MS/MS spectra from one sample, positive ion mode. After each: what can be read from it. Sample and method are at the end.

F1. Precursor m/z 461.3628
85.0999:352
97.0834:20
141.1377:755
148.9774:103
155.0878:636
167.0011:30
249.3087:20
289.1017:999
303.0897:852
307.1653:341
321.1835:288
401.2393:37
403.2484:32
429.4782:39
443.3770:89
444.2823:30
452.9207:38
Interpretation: Composition C29H49O4+; not identified further. A better scan would help confirm this. Some main peaks are unassigned, so the spectrum may be mixed. It comes off at 18.0 min.

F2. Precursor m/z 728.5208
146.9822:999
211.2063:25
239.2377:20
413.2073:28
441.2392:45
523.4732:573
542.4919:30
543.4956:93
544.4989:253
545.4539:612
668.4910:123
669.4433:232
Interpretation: Likely formula C38H76NO8P ([M+Na]+, ion C38H76NNaO8P+). Class: Glycerophospholipids. It comes off at 18.0 min.
Annotated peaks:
  146.9822 = C2H5NaO4P+
  441.2392 = C21H39NaO6P+
  523.4732 = C33H63O4+
  545.4539 = C33H62NaO4+

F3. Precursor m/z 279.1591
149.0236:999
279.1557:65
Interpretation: [M+H]+ of C16H22O4; a weak lead is Dibutyl phthalate, CCCCOC(=O)c1ccccc1C(=O)OCCCC or something close to it. Class: Benzene and substituted derivatives. It comes off at 18.3 min.
Structure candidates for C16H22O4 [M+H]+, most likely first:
  Dibutyl phthalate, CCCCOC(=O)c1ccccc1C(=O)OCCCC, p=0.52
  Octyl hydrogen phthalate, CCCCCCCCOC(=O)c1ccccc1C(=O)O, p=0.05
  Diisobutyl phthalate, CC(C)COC(=O)c1ccccc1C(=O)OCC(C)C, p=0.04
  not listed, p=0.39
Annotated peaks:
  149.0236 = C8H5O3+

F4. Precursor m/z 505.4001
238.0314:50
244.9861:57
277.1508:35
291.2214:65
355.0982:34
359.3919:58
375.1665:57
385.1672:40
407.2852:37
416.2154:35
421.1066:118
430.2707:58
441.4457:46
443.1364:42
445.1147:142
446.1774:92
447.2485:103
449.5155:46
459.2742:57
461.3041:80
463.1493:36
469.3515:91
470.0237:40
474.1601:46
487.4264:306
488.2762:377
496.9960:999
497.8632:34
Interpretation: Tentative composition C30H53N2O4+. A better scan would help confirm this. It comes off at 18.4 min.

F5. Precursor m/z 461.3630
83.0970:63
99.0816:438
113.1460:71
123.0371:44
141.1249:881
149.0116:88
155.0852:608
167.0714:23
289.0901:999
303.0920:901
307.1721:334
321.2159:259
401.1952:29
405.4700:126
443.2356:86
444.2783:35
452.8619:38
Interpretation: Tentative composition C29H49O4+. A better scan would help confirm this. Some main peaks are unassigned, so the spectrum may be mixed. It comes off at 18.4 min.

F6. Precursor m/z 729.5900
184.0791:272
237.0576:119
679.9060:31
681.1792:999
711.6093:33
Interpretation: Tentative composition C41H82N2O6P+. A better scan would help confirm this. Some main peaks are unassigned, so the spectrum may be mixed. It comes off at 18.5 min.

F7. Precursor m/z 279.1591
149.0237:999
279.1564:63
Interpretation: Likely formula C16H22O4 ([M+H]+, ion C16H23O4+). Class: Benzene and substituted derivatives. It comes off at 18.7 min.
Structure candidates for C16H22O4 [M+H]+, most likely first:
  Dibutyl phthalate, CCCCOC(=O)c1ccccc1C(=O)OCCCC, p=0.30
  Octyl hydrogen phthalate, CCCCCCCCOC(=O)c1ccccc1C(=O)O, p=0.06
  Diisobutyl phthalate, CC(C)COC(=O)c1ccccc1C(=O)OCC(C)C, p=0.05
  not listed, p=0.59
Annotated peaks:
  149.0237 = C8H5O3+
  279.1564 = precursor

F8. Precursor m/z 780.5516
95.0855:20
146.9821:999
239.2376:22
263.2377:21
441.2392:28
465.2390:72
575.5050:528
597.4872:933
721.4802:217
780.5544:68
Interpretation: Likely formula C42H80NO8P ([M+Na]+, ion C42H80NNaO8P+). Class: Glycerophospholipids. It comes off at 18.8 min.
Annotated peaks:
  146.9821 = C2H5NaO4P+
  465.2390 = C23H39NaO6P+
  575.5050 = C37H67O4+
  721.4802 = C39H71NaO8P+ (loss of C3H9N)
  780.5544 = precursor

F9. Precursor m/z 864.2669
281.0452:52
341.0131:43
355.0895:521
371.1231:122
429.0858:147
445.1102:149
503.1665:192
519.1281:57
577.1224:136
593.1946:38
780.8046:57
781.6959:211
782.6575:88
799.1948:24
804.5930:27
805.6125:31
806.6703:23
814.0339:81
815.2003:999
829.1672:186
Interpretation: Likely siloxane background ion. A better scan would help confirm this. It comes off at 18.8 min.

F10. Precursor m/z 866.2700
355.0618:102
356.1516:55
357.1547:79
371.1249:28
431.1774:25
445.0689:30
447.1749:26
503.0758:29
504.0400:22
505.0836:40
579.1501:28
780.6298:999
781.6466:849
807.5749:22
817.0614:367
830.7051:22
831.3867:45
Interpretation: Likely siloxane background ion. A better scan would help confirm this. It comes off at 18.8 min.

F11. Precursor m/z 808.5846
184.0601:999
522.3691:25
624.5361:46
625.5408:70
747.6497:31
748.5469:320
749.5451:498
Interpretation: Probably PC 38:5, C46H82NO8P, as [M+H]+. A better scan would help confirm this. It comes off at 19.0 min.
Annotated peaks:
  184.0601 = C8H10NO4+
  624.5361 = C41H70NO3+

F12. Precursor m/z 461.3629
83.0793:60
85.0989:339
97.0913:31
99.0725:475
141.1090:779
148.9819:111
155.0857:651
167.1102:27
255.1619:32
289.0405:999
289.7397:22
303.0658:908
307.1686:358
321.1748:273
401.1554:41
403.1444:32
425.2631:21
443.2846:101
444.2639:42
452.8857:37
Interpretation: Composition C29H49O4+; not identified further. A better scan would help confirm this. Some main peaks are unassigned, so the spectrum may be mixed. It comes off at 19.0 min.

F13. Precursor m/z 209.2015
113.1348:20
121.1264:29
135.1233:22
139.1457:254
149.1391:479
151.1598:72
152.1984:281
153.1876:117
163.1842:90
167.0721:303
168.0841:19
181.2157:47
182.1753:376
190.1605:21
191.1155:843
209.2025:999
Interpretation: Composition C13H25N2+; not identified further. A better scan would help confirm this. It comes off at 19.1 min.

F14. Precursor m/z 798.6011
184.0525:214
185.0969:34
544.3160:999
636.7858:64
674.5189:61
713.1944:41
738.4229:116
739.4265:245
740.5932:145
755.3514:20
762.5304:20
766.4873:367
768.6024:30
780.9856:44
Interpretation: Likely formula C45H84NO8P ([M+H]+, ion C45H85NO8P+). Class: Glycerophospholipids. A better scan would help confirm this. It comes off at 19.2 min.
Annotated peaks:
  544.3160 = C28H49O8P+•

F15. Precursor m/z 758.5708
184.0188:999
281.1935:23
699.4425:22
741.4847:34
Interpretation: Tentative composition C42H81NO8P+. A better scan would help confirm this. Some main peaks are unassigned, so the spectrum may be mixed. It comes off at 19.4 min.

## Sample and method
Organism or sample type: Homo sapiens
Acquired on: LTQ Velos ETD
Run details: material: cerebrospinal fluid; method: lipidomics LC-MS/MS positive mode; clinical group: reference population (no known metabolic disease)
Dataset: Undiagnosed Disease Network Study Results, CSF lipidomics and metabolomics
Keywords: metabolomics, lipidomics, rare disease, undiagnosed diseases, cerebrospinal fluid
